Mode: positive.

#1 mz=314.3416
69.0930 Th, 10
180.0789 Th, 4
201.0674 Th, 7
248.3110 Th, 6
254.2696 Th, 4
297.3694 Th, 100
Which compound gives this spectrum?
Ion formula probably C20H44NO+. Much of the strong signal is not assigned to this ion. Retention 44.1 min.

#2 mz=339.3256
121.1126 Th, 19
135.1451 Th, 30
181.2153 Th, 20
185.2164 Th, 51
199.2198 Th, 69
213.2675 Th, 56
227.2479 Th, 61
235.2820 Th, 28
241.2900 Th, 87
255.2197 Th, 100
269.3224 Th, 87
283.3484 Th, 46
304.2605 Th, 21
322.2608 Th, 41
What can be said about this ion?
Ion formula probably C22H43O2+. Much of the strong signal is not assigned to this ion. Retention 44.1 min.

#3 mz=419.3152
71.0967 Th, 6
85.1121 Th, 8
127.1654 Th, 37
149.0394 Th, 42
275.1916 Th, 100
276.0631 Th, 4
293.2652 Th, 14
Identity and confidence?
The ion is C26H43O4+. This scan alone may not settle the call. Much of the strong signal is not assigned to this ion. Retention 44.2 min.

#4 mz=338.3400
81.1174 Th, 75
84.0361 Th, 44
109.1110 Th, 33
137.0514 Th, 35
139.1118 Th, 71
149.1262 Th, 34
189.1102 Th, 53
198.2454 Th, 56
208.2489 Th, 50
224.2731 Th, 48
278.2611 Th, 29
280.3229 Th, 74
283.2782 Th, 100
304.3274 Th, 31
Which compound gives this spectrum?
Ion formula probably C22H44NO+. This scan alone may not settle the call. Retention 44.2 min.

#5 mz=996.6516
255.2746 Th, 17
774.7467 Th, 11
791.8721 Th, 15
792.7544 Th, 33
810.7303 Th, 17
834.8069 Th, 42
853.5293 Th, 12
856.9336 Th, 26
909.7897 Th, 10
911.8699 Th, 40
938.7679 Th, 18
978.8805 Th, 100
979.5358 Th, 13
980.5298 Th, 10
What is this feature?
Ion formula probably C50H94NO18+. This ion alone may not settle the call. Much of the strong signal is not assigned to this ion. Retention 44.2 min.

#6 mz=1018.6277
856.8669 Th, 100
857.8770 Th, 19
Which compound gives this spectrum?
Ion formula probably C50H93NNaO18+. This scan alone may not settle the call. Retention 44.4 min.

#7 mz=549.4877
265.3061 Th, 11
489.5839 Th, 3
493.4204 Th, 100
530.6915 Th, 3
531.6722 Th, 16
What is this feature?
Ion formula probably C35H65O4+. This scan alone may not settle the call. Retention 44.4 min.

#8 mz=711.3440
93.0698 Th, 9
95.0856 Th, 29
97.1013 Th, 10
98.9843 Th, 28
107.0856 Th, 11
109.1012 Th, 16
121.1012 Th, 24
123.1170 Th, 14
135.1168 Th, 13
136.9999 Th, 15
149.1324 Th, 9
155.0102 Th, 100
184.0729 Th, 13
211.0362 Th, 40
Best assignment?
Fragments with one fitting formula: 149.1324 C11H17+, 135.1168 C10H15+, 123.1170 C9H15+, 121.1012 C9H13+, 109.1012 C8H13+, 107.0856 C8H11+, 97.1013 C7H13+, 95.0856 C7H11+, 93.0698 C7H9+. No formula scored well. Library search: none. Retention 44.4 min.

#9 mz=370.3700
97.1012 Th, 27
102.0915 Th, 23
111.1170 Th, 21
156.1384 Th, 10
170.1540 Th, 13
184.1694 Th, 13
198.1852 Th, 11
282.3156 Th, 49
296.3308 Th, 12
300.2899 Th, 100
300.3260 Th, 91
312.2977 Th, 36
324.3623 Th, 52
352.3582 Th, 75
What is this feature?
Fragments with one fitting formula: 111.1170 C8H15+, 97.1012 C7H13+. No formula scored well. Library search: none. Retention 44.5 min.

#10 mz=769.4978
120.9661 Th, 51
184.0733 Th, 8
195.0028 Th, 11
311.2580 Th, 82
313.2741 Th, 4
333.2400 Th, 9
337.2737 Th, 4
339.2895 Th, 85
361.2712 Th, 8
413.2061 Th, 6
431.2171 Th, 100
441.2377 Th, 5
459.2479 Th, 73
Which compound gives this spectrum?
Ion formula probably C40H75NaO10P+. Confidence 0.69. Retention 44.6 min.
Fragment ions: 361.2712 = C21H38NaO3+ | 339.2895 = C21H39O3+ | 337.2737 = C21H37O3+ | 333.2400 = C19H34NaO3+ | 311.2580 = C19H35O3+ | 195.0028 = C3H9NaO6P+

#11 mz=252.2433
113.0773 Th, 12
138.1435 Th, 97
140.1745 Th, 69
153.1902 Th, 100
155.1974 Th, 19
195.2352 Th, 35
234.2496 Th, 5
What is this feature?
The ion is C15H30N3+. This scan alone may not settle the call. Much of the strong signal is not assigned to this ion. Retention 44.7 min.

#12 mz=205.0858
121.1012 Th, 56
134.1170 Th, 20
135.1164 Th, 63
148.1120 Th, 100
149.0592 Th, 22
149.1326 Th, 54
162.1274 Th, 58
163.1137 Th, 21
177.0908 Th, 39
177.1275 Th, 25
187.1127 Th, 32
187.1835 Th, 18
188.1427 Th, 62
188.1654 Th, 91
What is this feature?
Ion formula probably C12H13O3+. This scan alone may not settle the call. Retention 44.7 min.

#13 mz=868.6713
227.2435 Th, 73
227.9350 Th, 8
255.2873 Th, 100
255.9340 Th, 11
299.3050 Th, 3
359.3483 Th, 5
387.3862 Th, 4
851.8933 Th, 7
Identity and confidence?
Ion formula probably C46H94NO13+. This scan alone may not settle the call. Much of the strong signal is not assigned to this ion. Retention 44.8 min.

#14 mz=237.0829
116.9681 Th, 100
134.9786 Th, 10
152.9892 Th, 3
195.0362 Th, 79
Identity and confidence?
Probably not a sample metabolite as such: calcium adduct ion, CaC8H21O3S+. Confidence 0.93. Retention 44.8 min.

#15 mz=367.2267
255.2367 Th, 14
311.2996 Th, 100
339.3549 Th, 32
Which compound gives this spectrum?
The ion is C24H31O3+. This scan alone may not settle the call. Much of the strong signal is not assigned to this ion. Retention 44.9 min.

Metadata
Species: Homo sapiens
MS platform: LTQ Orbitrap Velos
Time: 48 h
Method: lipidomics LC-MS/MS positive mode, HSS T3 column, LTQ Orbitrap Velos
Material: primary human airway epithelial cells
Treatment: mock infection
Title: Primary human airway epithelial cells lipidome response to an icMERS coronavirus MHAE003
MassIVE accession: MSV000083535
